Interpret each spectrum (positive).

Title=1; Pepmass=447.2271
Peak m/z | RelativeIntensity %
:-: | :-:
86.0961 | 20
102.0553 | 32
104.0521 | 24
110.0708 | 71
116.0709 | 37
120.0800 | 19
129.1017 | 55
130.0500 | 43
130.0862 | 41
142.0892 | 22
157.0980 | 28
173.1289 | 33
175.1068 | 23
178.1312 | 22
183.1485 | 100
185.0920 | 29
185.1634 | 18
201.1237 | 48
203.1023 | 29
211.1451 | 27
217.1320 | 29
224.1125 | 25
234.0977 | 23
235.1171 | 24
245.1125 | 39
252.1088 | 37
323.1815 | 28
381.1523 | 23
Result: Likely formula C19H34N4O6S ([M+H]+, ion C19H35N4O6S+). This scan alone may not settle the call. (p = 0.87). Retention 132 s.
Fragment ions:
- 86.0961 = C5H12N+
- 102.0553 = C4H8NO2+
- 104.0521 = C4H10NS+
- 110.0708 = C5H8N3+
- 116.0709 = C5H10NO2+
- 120.0800 = C8H10N+
- 129.1017 = C6H13N2O+
- 130.0500 = C5H8NO3+
- 130.0862 = C6H12NO2+
- 157.0980 = C7H13N2O2+
- 173.1289 = C8H17N2O2+
- 175.1068 = C7H15N2O3+
- 183.1485 = C10H19N2O+
- 185.0920 = C8H13N2O3+
- 185.1634 = C10H21N2O+
- 201.1237 = C9H17N2O3+
- 203.1023 = C8H15N2O4+
- 211.1451 = C11H19N2O2+
- 234.0977 = C9H16NO6+
- 323.1815 = C17H27N2O2S+ (loss of C2H8N2O4)

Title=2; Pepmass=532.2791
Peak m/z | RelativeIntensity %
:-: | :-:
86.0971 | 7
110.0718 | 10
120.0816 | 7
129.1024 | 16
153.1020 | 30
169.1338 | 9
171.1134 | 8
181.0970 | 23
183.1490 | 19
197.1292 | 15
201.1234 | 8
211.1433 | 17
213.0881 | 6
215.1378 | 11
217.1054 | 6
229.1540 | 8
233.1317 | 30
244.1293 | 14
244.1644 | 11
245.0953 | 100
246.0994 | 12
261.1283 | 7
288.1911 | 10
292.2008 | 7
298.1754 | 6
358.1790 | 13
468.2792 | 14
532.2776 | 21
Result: By mass alone: 86.0971 C5H12N+. Retention 178 s.

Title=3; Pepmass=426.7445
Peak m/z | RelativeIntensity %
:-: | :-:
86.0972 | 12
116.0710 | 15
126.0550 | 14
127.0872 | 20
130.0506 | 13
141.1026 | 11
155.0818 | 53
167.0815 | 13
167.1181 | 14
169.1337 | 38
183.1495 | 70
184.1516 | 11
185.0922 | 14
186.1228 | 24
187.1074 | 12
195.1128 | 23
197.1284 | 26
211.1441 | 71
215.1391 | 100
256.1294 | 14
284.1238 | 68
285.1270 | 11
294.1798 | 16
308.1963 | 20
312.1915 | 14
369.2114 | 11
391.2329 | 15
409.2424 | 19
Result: By mass alone: 116.0710 C5H10NO2+, 86.0972 C5H12N+. Retention 186 s.

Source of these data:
Source given for the study: environmental samples
Acquired on: maXis
Preparation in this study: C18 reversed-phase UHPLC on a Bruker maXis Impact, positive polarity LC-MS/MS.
Material: bacterial isolate
Setting: cave
Data set: Cave Bacteria Metabolic Profiling
